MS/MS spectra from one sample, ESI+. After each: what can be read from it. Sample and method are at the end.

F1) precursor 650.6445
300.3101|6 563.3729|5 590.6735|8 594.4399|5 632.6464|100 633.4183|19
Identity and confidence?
The ion is C42H84NO3+. This scan alone may not settle the call. Much of the strong signal is not assigned to this ion. RT 1531 s.

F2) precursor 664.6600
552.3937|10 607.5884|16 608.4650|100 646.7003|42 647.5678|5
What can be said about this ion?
Ion formula probably C43H86NO3+. This scan alone may not settle the call. Much of the strong signal is not assigned to this ion. RT 1533 s.

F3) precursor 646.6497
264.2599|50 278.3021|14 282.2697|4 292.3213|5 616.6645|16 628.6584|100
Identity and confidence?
Ion formula probably C43H84NO2+. This scan alone may not settle the call. Much of the strong signal is not assigned to this ion. RT 1542 s.

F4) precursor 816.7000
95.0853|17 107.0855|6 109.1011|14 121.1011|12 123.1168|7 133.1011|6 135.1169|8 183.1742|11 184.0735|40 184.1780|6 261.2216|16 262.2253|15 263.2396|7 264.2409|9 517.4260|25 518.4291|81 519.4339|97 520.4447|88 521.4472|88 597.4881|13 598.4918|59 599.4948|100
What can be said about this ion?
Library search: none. Formula: undetermined. Fragments with one fitting formula: 135.1169 C10H15+, 133.1011 C10H13+, 123.1168 C9H15+, 121.1011 C9H13+, 109.1011 C8H13+, 107.0855 C8H11+, 95.0853 C7H11+. RT 1544 s.

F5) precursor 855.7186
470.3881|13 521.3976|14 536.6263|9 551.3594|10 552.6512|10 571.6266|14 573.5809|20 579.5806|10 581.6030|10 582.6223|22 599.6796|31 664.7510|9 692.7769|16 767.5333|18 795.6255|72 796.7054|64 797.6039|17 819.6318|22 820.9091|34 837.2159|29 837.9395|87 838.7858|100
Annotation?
Ion formula probably C53H95N2O6+. Another ion of the same compound would help confirm this. RT 1546 s.

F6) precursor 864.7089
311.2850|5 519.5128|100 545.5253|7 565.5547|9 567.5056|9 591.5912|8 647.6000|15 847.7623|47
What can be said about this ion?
Ion formula probably C55H94NO6+. (p = 0.52). RT 1548 s.
Assigned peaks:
- 519.5128 = C35H67O2+
- 565.5547 = C37H73O3+

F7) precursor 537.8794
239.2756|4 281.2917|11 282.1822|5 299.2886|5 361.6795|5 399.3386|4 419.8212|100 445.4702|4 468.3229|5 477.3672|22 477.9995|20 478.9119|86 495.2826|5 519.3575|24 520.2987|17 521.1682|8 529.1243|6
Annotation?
Reads as inorganic or metal-containing ion. This scan alone may not settle the call. (p = 0.78). RT 1550 s.

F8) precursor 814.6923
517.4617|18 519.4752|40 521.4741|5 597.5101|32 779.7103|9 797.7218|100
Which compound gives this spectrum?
Ion formula probably C51H92NO6+. Much of the strong signal is not assigned to this ion. RT 1551 s.

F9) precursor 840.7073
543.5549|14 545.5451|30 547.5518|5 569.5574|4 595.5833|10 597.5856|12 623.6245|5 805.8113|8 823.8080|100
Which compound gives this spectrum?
Ion formula probably C53H94NO6+. This scan alone may not settle the call. Much of the strong signal is not assigned to this ion. RT 1552 s.

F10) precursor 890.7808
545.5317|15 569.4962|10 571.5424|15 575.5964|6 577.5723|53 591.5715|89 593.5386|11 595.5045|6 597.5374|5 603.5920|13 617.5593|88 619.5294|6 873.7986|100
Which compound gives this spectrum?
Ion formula probably C55H104NO7+. This scan alone may not settle the call. (p = 0.78). RT 1554 s.
Assigned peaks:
- 545.5317 = C37H69O2+
- 591.5715 = C39H75O3+
- 619.5294 = C39H71O5+

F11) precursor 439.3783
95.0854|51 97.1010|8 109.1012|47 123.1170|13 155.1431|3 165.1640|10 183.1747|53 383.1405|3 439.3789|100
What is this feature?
Ion formula probably C27H51O4+. (p = 0.80). RT 1560 s.
Assigned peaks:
- 95.0854 = C7H11+
- 97.1010 = C7H13+
- 109.1012 = C8H13+
- 123.1170 = C9H15+
- 155.1431 = C10H19O+
- 165.1640 = C12H21+
- 183.1747 = C12H23O+
- 439.3789 = C27H51O4+ precursor

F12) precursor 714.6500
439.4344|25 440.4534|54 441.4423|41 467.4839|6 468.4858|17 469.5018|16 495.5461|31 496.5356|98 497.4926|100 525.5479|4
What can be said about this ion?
Ion formula probably C43H86NO6+. What was isolated is the M+2 isotope of that ion. RT 1561 s.

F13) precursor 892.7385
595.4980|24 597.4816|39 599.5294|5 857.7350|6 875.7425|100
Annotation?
Ion formula probably C57H98NO6+. RT 1563 s.

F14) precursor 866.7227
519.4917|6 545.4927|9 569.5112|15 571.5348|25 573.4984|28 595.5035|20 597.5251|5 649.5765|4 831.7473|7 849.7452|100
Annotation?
Ion formula probably C55H96NO6+. Much of the strong signal is not assigned to this ion. RT 1565 s.

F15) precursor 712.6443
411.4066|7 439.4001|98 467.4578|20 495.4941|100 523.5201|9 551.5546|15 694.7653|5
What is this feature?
The ion is C43H86NO6+. This scan alone may not settle the call. RT 1568 s.

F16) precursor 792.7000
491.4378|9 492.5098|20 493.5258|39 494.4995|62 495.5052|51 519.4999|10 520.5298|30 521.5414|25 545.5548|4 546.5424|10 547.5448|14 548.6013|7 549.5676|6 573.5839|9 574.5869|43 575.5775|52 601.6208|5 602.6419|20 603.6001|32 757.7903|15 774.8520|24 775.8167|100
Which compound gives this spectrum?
Ion formula probably C49H92NO6+. What was isolated is the M+2 isotope of that ion. RT 1570 s.

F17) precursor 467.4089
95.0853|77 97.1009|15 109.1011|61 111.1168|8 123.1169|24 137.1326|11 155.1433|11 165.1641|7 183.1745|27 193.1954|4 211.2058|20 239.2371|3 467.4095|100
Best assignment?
Ion formula probably C29H55O4+. Likely class: Glycerolipids. (p = 0.66). RT 1570 s.
Assigned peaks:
- 95.0853 = C7H11+
- 97.1009 = C7H13+
- 109.1011 = C8H13+
- 111.1168 = C8H15+
- 123.1169 = C9H15+
- 137.1326 = C10H17+
- 155.1433 = C10H19O+
- 165.1641 = C12H21+
- 183.1745 = C12H23O+
- 193.1954 = C14H25+
- 211.2058 = C14H27O+
- 239.2371 = C16H31O+
- 467.4095 = C29H55O4+ precursor

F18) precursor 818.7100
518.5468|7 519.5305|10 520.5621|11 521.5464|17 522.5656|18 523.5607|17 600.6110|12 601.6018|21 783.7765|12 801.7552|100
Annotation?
Ion formula probably C51H94NO6+. What was isolated is the M+2 isotope of that ion. RT 1581 s.

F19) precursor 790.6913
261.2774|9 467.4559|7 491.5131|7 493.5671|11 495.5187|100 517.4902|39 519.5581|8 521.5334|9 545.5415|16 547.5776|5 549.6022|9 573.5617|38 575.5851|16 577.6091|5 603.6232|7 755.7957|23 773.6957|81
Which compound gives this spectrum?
The ion is C49H92NO6+. This scan alone may not settle the call. RT 1586 s.

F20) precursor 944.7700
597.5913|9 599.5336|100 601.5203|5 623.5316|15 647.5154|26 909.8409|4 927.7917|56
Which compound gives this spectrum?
Ion formula probably C61H102NO6+. This scan alone may not settle the call. Much of the strong signal is not assigned to this ion. RT 1592 s.

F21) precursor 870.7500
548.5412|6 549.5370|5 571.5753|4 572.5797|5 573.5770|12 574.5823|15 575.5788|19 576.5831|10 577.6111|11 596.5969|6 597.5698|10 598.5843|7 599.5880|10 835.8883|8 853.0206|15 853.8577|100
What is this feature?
Ion formula probably C55H100NO6+. This scan alone may not settle the call. Much of the strong signal is not assigned to this ion. RT 1595 s.

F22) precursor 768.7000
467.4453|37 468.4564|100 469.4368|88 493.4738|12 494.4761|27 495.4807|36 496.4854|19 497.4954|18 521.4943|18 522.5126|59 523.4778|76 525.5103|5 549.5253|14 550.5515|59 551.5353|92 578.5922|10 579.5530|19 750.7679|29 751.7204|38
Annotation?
Ion formula probably C47H92NO6+. What was isolated is the M+2 isotope of that ion. RT 1599 s.

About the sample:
Sample origin: Homo sapiens
Instrument: LTQ Velos ETD
Study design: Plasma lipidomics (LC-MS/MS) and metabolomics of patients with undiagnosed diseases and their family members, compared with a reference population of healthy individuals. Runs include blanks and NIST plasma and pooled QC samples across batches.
Material: blood plasma
Clinical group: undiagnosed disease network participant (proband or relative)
Method: LC-MS/MS lipidomics, positive mode
Data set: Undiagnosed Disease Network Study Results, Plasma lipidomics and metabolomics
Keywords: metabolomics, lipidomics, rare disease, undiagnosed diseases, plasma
